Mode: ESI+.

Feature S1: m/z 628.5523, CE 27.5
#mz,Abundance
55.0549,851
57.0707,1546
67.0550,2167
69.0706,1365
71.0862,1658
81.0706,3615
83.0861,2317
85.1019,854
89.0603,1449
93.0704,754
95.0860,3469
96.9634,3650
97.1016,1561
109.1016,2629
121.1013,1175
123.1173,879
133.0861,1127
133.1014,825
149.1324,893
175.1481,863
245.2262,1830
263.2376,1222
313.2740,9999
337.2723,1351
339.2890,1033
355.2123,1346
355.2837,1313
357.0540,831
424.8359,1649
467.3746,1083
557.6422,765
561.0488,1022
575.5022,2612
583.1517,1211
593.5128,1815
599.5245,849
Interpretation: Tentative composition C37H74NO6+. Eluted at 34.5 min.
Peak formulas, by exact mass: 313.2740 C19H37O3+ | 263.2376 C18H31O+ | 175.1481 C13H19+ | 133.1014 C10H13+ | 109.1016 C8H13+ | 97.1016 C7H13+ | 95.0860 C7H11+ | 93.0704 C7H9+ | 85.1019 C6H13+ | 83.0861 C6H11+ | 81.0706 C6H9+ | 71.0862 C5H11+ | 69.0706 C5H9+ | 67.0550 C5H7+ | 57.0707 C4H9+ | 55.0549 C4H7+

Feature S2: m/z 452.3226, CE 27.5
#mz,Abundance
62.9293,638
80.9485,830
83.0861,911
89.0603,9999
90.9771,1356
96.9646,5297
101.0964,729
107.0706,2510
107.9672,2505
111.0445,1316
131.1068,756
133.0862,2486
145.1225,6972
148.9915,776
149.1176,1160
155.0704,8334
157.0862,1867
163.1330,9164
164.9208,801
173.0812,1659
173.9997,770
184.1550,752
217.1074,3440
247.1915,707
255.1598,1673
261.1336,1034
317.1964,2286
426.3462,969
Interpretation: Likely Bis[2-(2-butoxyethoxy)ethyl] hexandioate, CCCCOCCOCCOC(=O)CCCCC(=O)OCCOCCOCCCC (C22H42O8, [M+NH4]+). Eluted at 34.5 min.
Peak formulas, by exact mass: 247.1915 C13H27O4+ | 217.1074 C10H17O5+ | 173.0812 C8H13O4+ | 163.1330 C8H19O3+ | 157.0862 C8H13O3+ | 155.0704 C8H11O3+ | 145.1225 C8H17O2+ | 133.0862 C6H13O3+ | 131.1068 C7H15O2+ | 111.0445 C6H7O2+ | 107.0706 C4H11O3+ | 101.0964 C6H13O+ | 89.0603 C4H9O2+ | 83.0861 C6H11+
Possible structures for C22H42O8 [M+NH4]+ (probability): Bis[2-(2-butoxyethoxy)ethyl] hexandioate, CCCCOCCOCCOC(=O)CCCCC(=O)OCCOCCOCCCC 0.76 | not listed 0.24

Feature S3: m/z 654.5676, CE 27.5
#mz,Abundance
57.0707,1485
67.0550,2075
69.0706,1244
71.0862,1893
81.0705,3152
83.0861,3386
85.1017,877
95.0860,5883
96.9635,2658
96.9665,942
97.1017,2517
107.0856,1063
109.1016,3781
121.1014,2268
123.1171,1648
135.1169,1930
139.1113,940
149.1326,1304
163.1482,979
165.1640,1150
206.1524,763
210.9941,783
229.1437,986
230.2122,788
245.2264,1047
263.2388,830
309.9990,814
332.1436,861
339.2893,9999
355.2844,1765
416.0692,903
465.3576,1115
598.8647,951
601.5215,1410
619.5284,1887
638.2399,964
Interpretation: Composition C39H76NO6+; not identified further. Eluted at 34.5 min.
Peak formulas, by exact mass: 601.5215 C39H69O4+ (loss of 2 H2O + NH3) | 263.2388 C18H31O+ | 245.2264 C18H29+ | 230.2122 C13H28NO2+ | 229.1437 C12H21O4+ | 165.1640 C12H21+ | 163.1482 C12H19+ | 109.1016 C8H13+ | 107.0856 C8H11+ | 97.1017 C7H13+ | 95.0860 C7H11+ | 85.1017 C6H13+ | 83.0861 C6H11+ | 81.0705 C6H9+ | 71.0862 C5H11+ | 69.0706 C5H9+ | 67.0550 C5H7+ | 57.0707 C4H9+

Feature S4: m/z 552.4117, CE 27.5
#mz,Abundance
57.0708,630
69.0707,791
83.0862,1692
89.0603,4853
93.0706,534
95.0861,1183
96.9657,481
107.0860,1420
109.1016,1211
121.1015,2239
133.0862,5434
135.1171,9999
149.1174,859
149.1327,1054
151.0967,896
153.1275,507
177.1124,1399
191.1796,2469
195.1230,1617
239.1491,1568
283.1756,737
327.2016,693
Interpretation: Tentative composition C28H58NO9+. Eluted at 34.5 min.
Peak formulas, by exact mass: 327.2016 C14H31O8+ | 283.1756 C12H27O7+ | 239.1491 C10H23O6+ | 195.1230 C8H19O5+ | 191.1796 C14H23+ | 177.1124 C8H17O4+ | 153.1275 C10H17O+ | 151.0967 C6H15O4+ | 133.0862 C6H13O3+ | 109.1016 C8H13+ | 107.0860 C8H11+ | 95.0861 C7H11+ | 93.0706 C7H9+ | 89.0603 C4H9O2+ | 83.0862 C6H11+ | 69.0707 C5H9+ | 57.0708 C4H9+

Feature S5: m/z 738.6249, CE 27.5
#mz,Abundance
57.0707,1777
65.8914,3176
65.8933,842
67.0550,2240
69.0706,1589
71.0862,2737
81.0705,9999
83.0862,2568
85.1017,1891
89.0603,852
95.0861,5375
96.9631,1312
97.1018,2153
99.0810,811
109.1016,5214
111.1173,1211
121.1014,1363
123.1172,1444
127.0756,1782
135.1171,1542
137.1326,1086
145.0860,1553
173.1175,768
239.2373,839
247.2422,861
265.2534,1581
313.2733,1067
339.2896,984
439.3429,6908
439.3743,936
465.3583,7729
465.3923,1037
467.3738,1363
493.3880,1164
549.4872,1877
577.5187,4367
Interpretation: Tentative composition C44H84NO7+. Eluted at 34.6 min.
Peak formulas, by exact mass: 467.3738 C28H51O5+ | 465.3583 C28H49O5+ | 439.3429 C26H47O5+ | 265.2534 C18H33O+ | 247.2422 C18H31+ | 239.2373 C16H31O+ | 173.1175 C9H17O3+ | 145.0860 C7H13O3+ | 137.1326 C10H17+ | 127.0756 C7H11O2+ | 111.1173 C8H15+ | 109.1016 C8H13+ | 99.0810 C6H11O+ | 97.1018 C7H13+ | 95.0861 C7H11+ | 85.1017 C6H13+ | 83.0862 C6H11+ | 81.0705 C6H9+ | 71.0862 C5H11+ | 69.0706 C5H9+ | 67.0550 C5H7+ | 57.0707 C4H9+

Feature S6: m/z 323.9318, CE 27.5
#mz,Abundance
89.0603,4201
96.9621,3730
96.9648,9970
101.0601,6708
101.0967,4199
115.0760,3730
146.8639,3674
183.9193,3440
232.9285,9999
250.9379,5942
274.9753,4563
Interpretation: Likely inorganic or metal-containing ion. Eluted at 34.6 min.

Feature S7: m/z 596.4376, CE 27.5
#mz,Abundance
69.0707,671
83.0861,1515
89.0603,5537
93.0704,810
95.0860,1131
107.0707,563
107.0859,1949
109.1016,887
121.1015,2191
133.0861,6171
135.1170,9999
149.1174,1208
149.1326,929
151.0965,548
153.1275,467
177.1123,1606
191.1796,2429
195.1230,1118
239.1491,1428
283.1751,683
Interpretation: Tentative composition C30H62NO10+. Eluted at 34.6 min.
Peak formulas, by exact mass: 239.1491 C10H23O6+ | 195.1230 C8H19O5+ | 191.1796 C14H23+ | 177.1123 C8H17O4+ | 153.1275 C10H17O+ | 151.0965 C6H15O4+ | 133.0861 C6H13O3+ | 109.1016 C8H13+ | 107.0859 C8H11+ | 107.0707 C4H11O3+ | 95.0860 C7H11+ | 93.0704 C7H9+ | 89.0603 C4H9O2+ | 83.0861 C6H11+ | 69.0707 C5H9+

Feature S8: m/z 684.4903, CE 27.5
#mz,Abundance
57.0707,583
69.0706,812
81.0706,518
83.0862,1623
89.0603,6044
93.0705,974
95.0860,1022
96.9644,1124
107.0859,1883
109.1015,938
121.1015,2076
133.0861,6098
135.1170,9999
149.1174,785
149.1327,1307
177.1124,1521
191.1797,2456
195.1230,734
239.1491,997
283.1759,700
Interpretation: C34H70NO12+; most likely C34H66O12 as [M+NH4]+. No structure assigned. Eluted at 34.6 min.
Peak formulas, by exact mass: 283.1759 C12H27O7+ | 239.1491 C10H23O6+ | 195.1230 C8H19O5+ | 191.1797 C14H23+ | 177.1124 C8H17O4+ | 133.0861 C6H13O3+ | 109.1015 C8H13+ | 107.0859 C8H11+ | 95.0860 C7H11+ | 93.0705 C7H9+ | 89.0603 C4H9O2+ | 83.0862 C6H11+ | 81.0706 C6H9+ | 69.0706 C5H9+ | 57.0707 C4H9+
Possible structures for C34H66O12 [M+NH4]+ (probability): CC(C)CC(C)(C#CC(C)(CC(C)C)OCCOCCOCCOCCOCCO)OCCOCCOCCOCCOCCO 0.21 | not listed 0.79

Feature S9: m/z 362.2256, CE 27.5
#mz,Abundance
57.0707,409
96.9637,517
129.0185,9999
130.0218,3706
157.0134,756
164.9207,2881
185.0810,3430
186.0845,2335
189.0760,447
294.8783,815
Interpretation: Likely Tributyl citrate, CCCCOC(=O)CC(O)(CC(=O)OCCCC)C(=O)OCCCC (C18H32O7, [M+H]+). The selected precursor is its M+1 isotope peak. Eluted at 34.6 min.

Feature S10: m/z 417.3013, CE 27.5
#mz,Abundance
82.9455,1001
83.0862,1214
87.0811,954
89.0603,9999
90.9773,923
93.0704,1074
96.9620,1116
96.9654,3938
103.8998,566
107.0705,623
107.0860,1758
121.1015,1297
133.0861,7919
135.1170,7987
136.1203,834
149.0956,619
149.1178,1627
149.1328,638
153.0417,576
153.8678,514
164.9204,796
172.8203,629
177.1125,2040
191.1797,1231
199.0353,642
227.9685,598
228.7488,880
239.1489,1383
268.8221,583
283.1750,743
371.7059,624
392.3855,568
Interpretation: Low-mass fragments fit 133.0861 C6H13O3+, 107.0860 C8H11+, 107.0705 C4H11O3+, 93.0704 C7H9+, 89.0603 C4H9O2+, 87.0811 C5H11O+, 83.0862 C6H11+. No formula scored well. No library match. Eluted at 34.7 min.

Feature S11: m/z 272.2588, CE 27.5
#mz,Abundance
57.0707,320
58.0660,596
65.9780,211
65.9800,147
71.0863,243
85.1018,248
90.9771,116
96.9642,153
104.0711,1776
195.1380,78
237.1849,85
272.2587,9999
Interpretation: [M+H]+ of C16H33NO2; a weak lead is 2-(Dodecyldimethylammonio)acetate, CCCCCCCCCCCC[N+](C)(C)CC(=O)[O-] or something close to it. Eluted at 34.7 min.
Peak formulas, by exact mass: 272.2587 C16H34NO2+ (precursor) | 104.0711 C4H10NO2+ | 85.1018 C6H13+ | 71.0863 C5H11+ | 58.0660 C3H8N+ | 57.0707 C4H9+
Possible structures for C16H33NO2 [M+H]+ (probability): 2-(Dodecyldimethylammonio)acetate, CCCCCCCCCCCC[N+](C)(C)CC(=O)[O-] 0.68 | not listed 0.32

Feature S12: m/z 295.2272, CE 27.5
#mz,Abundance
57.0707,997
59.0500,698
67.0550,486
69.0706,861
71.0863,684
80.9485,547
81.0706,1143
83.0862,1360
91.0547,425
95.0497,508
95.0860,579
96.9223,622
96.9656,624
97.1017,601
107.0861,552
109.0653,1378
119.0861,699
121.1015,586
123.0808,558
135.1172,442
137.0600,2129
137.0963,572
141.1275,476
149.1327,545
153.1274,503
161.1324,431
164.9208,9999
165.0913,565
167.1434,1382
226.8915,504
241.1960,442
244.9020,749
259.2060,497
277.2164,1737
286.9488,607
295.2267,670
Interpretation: C18H31O3+; most likely C18H30O3 as [M+H]+. No structure assigned. Much of the strong signal is not assigned to this ion. Eluted at 34.7 min.

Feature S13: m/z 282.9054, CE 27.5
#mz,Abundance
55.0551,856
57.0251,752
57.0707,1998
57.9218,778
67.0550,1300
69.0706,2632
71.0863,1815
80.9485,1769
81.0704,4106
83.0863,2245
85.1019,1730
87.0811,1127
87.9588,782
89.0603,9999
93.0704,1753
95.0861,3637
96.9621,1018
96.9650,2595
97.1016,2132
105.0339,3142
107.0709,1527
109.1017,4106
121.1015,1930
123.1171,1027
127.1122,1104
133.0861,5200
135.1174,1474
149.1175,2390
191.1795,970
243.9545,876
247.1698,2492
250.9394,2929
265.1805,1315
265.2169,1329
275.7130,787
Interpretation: Low-mass fragments fit 81.0704 C6H9+, 71.0863 C5H11+, 69.0706 C5H9+, 67.0550 C5H7+. No formula scored well. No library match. The spectrum may be mixed. Eluted at 34.7 min.

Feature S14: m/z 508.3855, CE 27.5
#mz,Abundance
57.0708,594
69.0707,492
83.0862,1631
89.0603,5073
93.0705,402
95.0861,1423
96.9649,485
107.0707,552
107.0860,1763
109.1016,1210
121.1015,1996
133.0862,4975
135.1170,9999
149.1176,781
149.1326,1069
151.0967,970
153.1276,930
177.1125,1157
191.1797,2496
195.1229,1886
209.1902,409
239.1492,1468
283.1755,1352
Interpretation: C26H54NO8+; most likely C26H50O8 as [M+NH4]+. No structure assigned. Eluted at 34.8 min.
Peak formulas, by exact mass: 283.1755 C12H27O7+ | 239.1492 C10H23O6+ | 209.1902 C14H25O+ | 195.1229 C8H19O5+ | 191.1797 C14H23+ | 177.1125 C8H17O4+ | 153.1276 C10H17O+ | 151.0967 C6H15O4+ | 133.0862 C6H13O3+ | 109.1016 C8H13+ | 107.0860 C8H11+ | 107.0707 C4H11O3+ | 95.0861 C7H11+ | 93.0705 C7H9+ | 89.0603 C4H9O2+ | 83.0862 C6H11+ | 69.0707 C5H9+ | 57.0708 C4H9+

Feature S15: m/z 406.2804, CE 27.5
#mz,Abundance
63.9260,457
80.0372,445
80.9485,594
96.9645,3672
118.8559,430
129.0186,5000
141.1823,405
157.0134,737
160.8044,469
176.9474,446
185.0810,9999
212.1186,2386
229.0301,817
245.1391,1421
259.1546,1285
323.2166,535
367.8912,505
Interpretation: C20H40NO7+; most likely C20H36O7 as [M+NH4]+. No structure assigned. A better scan would help confirm this. Eluted at 34.8 min.
Peak formulas, by exact mass: 259.1546 C13H23O5+ | 245.1391 C12H21O5+ | 185.0810 C9H13O4+ | 157.0134 C6H5O5+ | 129.0186 C5H5O4+
Possible structures for C20H36O7 [M+NH4]+ (probability): CCCCCCOC(=O)C(O)(CC(=O)OCCCC)CC(=O)OCCCC 0.16 | CCCCCCOC(=O)CC(O)(CC(=O)OCCCC)C(=O)OCCCC (in silico) 0.09 | not listed 0.75

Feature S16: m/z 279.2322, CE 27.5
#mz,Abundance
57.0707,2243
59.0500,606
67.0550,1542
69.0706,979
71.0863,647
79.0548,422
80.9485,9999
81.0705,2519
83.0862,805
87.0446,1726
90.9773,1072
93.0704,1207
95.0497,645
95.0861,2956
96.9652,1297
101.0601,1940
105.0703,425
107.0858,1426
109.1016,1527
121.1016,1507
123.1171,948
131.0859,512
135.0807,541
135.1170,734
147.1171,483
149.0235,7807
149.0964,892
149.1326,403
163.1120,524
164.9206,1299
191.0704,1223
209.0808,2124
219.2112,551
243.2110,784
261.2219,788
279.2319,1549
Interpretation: Composition C18H31O2+; not identified further. Much of the strong signal is not assigned to this ion. The spectrum may be mixed. Eluted at 34.8 min.

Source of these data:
Source: Homo sapiens
MS platform: Thermo Q Exactive Orbitrap
Run details: clinical group: healthy; extract: hexane phase (neutral lipids); material: adipose tissue; extraction phase: HEX; chromatography: Reversed phase; Thermo Accucore C18 (150 x 2.1mm,2.6um); sample source: Gluteal WAT
Data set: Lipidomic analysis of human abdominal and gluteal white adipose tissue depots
